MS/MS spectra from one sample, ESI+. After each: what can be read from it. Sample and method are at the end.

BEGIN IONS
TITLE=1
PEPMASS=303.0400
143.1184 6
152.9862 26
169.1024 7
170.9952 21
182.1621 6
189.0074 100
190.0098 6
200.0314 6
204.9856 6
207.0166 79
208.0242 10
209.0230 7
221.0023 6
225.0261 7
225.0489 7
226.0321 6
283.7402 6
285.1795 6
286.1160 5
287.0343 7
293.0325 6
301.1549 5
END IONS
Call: Ranked ion formulas (unconfirmed): C9H11N4O6S+ (score 0.10, explains 71%). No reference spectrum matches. Observed at 0.6 min.

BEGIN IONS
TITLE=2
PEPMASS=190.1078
84.1031 4
85.0558 5
86.0938 10
102.0916 26 C5H12NO+
103.0941 4
144.1021 100 C7H14NO2+
144.9842 4
148.0963 19 C6H14NO3+
165.9856 4
170.9985 6
174.1145 4
175.0371 5
190.1075 64 C8H16NO4+ precursor
END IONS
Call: Ion formula C8H16NO4+; adduct and structure open. Likely class: Carboxylic acids and derivatives. This scan alone may not settle the call. Observed at 0.6 min.

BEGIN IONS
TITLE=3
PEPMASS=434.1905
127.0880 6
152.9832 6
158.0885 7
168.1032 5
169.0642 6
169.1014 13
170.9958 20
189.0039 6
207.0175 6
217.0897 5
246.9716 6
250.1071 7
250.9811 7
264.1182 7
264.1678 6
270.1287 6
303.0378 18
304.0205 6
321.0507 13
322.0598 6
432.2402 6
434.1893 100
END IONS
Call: Small ions: 169.1014 C13H13+. No formula scored well. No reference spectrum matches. Observed at 0.6 min.

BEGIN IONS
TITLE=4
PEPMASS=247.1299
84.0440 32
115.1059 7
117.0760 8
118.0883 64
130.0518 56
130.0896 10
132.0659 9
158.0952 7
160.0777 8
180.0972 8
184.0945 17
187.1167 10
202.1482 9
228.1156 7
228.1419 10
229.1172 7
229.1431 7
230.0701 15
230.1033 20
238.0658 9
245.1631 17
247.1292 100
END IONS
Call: Ion formula C10H19N2O5+; adduct and structure open. This scan alone may not settle the call. Observed at 0.6 min.

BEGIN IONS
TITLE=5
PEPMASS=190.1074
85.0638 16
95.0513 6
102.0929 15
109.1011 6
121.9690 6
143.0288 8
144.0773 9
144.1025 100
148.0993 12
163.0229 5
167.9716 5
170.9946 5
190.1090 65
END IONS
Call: Precursor loses CH2O2 to 144.1025. Ranked ion formulas (unconfirmed): C8H16NO4+ (score 0.84, explains 47%). If right, neutral C8H15NO4, [M+H]+. If C8H16NO4+: main product ions: 144.1025 C7H14NO2+, 85.0638 C5H9O+. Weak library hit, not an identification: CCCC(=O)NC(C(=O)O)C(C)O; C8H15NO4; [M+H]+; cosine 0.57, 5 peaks. Observed at 0.6 min.

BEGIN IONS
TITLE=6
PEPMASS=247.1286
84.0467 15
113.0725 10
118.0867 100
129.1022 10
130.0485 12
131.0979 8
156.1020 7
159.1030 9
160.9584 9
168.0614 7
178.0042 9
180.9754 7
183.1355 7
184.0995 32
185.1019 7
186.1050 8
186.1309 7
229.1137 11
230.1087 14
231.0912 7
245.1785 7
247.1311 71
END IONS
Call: Precursor loses C5H7NO3 to 118.0867. Small ions: 156.1020 C8H14NO2+, 129.1022 C6H13N2O+, 118.0867 C5H12NO2+. No formula scored well. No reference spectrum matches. Observed at 0.6 min.

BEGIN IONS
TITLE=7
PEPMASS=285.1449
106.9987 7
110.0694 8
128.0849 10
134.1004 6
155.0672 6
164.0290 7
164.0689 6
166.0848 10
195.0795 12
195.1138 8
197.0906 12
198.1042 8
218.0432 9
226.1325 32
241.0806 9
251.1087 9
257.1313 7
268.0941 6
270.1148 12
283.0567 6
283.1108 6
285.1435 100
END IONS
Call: Ion formula probably C13H21N2O5+. Observed at 0.6 min.

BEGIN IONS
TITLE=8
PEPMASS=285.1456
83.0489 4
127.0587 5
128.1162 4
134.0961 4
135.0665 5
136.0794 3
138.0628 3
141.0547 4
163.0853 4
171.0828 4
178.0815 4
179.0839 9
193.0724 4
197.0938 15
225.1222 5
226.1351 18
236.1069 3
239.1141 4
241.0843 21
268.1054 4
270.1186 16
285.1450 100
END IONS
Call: Ion formula probably C13H21N2O5+. This scan alone may not settle the call. Observed at 0.7 min.

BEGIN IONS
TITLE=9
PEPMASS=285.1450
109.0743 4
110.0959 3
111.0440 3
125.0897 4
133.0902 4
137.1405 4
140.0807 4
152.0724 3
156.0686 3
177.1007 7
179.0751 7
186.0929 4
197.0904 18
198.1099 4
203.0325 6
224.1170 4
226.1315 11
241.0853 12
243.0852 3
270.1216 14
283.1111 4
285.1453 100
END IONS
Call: Ion formula probably C13H21N2O5+. Observed at 0.7 min.

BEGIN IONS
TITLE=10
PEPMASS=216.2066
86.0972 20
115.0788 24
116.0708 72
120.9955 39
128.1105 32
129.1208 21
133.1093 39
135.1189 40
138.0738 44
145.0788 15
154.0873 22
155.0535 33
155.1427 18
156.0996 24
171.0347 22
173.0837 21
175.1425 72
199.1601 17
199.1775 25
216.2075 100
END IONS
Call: Small ions: 86.0972 C5H12N+. Often a marker: 86.0972 (leucine or isoleucine immonium); isomers are possible. No formula scored well. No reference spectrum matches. Observed at 0.7 min.

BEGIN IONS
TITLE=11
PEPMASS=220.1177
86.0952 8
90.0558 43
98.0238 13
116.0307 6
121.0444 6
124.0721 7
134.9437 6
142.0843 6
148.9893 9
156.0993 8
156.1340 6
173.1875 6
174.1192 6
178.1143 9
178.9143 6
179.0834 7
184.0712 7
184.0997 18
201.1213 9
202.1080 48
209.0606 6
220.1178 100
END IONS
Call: [M+H]+ of C9H17NO5; best candidate, uncertain: pantothenic acid, CC(C)(CO)C(O)C(=O)NCCC(=O)O. Observed at 0.8 min.

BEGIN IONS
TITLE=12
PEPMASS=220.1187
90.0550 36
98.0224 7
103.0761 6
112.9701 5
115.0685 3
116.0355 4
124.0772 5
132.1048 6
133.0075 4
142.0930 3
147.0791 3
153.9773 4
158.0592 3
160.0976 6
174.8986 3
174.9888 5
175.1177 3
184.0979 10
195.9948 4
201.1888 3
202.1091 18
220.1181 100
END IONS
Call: Ion formula C9H18NO5+; adduct and structure open. This scan alone may not settle the call. Observed at 0.8 min.

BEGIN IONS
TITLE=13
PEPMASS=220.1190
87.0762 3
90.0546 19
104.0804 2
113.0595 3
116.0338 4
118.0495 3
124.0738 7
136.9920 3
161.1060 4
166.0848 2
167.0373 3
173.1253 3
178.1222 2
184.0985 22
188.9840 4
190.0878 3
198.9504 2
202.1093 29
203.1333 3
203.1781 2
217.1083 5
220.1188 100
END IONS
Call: Ion formula C9H18NO5+; adduct and structure open. This scan alone may not settle the call. Observed at 0.9 min.

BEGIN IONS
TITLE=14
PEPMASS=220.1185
85.0649 4 C5H9O+
90.0547 29 C3H8NO2+
116.0347 6 C4H6NO3+ (piece *C(=O)NCCC(=O)O)
124.0747 3 C7H10NO+
131.0900 4
142.0856 11 C7H12NO2+
152.9541 4
159.0753 2
160.0896 3
163.0243 3
173.1178 3
174.1125 2 C8H16NO3+
175.1137 3
184.0958 21 C9H14NO3+
185.0579 3
190.9637 3
202.0634 5
202.1047 16
203.1155 4
217.1024 4
218.0993 7
220.1181 100 C9H18NO5+ precursor
END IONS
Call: [M+H]+ of C9H17NO5, probably pantothenic acid, CC(C)(CO)C(O)C(=O)NCCC(=O)O. Likely class: Organooxygen compounds. This scan alone may not settle the call. Observed at 0.9 min.
Ranked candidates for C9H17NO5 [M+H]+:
  pantothenic acid, CC(C)(CO)C(O)C(=O)NCCC(=O)O 86%
  something else 14%

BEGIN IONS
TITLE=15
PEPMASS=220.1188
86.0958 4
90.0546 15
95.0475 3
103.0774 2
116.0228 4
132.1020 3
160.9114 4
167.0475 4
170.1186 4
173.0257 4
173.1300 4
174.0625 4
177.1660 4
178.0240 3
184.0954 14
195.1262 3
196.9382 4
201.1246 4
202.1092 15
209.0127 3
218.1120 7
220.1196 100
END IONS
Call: Small ions: 132.1020 C6H14NO2+, 90.0546 C3H8NO2+, 86.0958 C5H12N+. Often a marker: 86.0958 (leucine or isoleucine immonium); isomers are possible. No formula scored well. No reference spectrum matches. Observed at 0.9 min.

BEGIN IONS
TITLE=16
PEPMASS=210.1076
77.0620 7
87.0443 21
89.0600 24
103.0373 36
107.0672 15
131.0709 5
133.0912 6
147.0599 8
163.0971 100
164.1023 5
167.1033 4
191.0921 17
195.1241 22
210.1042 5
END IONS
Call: No formula scored well. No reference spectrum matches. Observed at 0.9 min.

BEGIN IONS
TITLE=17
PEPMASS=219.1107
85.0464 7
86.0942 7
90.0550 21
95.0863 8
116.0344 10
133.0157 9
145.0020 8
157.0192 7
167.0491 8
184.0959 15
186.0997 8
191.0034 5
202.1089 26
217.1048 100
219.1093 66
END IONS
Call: Small ions: 116.0344 C4H6NO3+, 95.0863 C7H11+, 90.0550 C3H8NO2+. No formula scored well. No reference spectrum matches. Observed at 0.9 min.

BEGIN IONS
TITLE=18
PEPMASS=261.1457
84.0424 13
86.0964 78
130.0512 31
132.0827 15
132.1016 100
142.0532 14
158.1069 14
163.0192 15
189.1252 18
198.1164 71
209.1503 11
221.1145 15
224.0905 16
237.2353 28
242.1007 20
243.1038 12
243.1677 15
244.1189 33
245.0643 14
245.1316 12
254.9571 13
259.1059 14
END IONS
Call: Precursor loses NH3 to 244.1189. Small ions: 86.0964 C5H12N+. Often a marker: 86.0964 (leucine or isoleucine immonium); isomers are possible. No formula scored well. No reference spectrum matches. Observed at 1.6 min.

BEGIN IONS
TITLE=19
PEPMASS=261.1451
84.0447 19 C4H6NO+
86.0979 28
109.0356 5
129.0674 6
132.1020 77 C6H14NO2+
139.0806 7
145.0164 5
152.1079 6
174.0531 6
175.0652 6
176.9390 5
198.1118 23 C10H16NO3+
207.1141 6
219.1141 5
219.8802 4
243.1355 4
244.1223 19
245.1190 4
261.1453 100 C11H21N2O5+ precursor
END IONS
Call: Tentatively gamma-Glutamylleucine, CC(C)CC(NC(=O)CCC(N)C(=O)O)C(=O)O or a related isomer (C11H20N2O5, [M+H]+). Likely class: Carboxylic acids and derivatives. This scan alone may not settle the call. Observed at 1.7 min.
Ranked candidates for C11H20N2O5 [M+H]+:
  gamma-Glutamylleucine, CC(C)CC(NC(=O)CCC(N)C(=O)O)C(=O)O 37%
  gamma-Glu-Ile, CCC(C)C(NC(=O)CCC(N)C(=O)O)C(=O)O 21%
  2-[[(4S)-4-amino-4-carboxybutanoyl]amino]hexanoic acid, CCCCC(NC(=O)CCC(N)C(=O)O)C(=O)O 5%
  something else 37%

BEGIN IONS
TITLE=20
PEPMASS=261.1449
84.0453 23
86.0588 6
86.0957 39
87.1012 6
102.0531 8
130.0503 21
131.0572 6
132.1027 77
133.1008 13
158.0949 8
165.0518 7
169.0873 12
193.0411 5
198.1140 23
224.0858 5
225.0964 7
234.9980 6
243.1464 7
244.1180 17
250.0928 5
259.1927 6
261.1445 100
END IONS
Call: Ion formula C11H21N2O5+; adduct and structure open. Observed at 1.7 min.

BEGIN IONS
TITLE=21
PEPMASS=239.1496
87.0481 6
89.0604 100 C4H9O2+ (piece *CCOCCO)
133.0856 71
151.0965 7 C6H15O4+ (piece *OCCOCCOCCO)
177.1113 25
193.1321 6
195.1219 15 C8H19O5+
239.1495 69 C10H23O6+ precursor
END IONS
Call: [M+H]+ of C10H22O6, probably pentaethylene glycol, OCCOCCOCCOCCOCCO. Likely class: Organooxygen compounds. Observed at 1.7 min.
Ranked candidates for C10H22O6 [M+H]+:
  pentaethylene glycol, OCCOCCOCCOCCOCCO 74%
  something else 26%

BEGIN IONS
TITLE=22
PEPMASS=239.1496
89.0594 100 C4H9O2+ (piece *CCOCCO)
107.0694 6 C4H11O3+ (piece *OCCOCCO)
133.0859 85
151.0973 13
177.1123 17
195.1255 12
239.1497 86 C10H23O6+ precursor
END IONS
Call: [M+H]+ of C10H22O6, probably pentaethylene glycol, OCCOCCOCCOCCOCCO. Likely class: Organooxygen compounds. Observed at 1.7 min.
Ranked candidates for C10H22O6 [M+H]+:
  pentaethylene glycol, OCCOCCOCCOCCOCCO 75%
  something else 25%

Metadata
Sample origin: Homo sapiens
Instrument: maXis impact HD
Run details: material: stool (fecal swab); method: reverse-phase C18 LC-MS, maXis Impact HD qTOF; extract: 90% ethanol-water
Dataset: American Gut Phase 1 - Metabolomics
Keywords: human, stool, fecal, metabolome
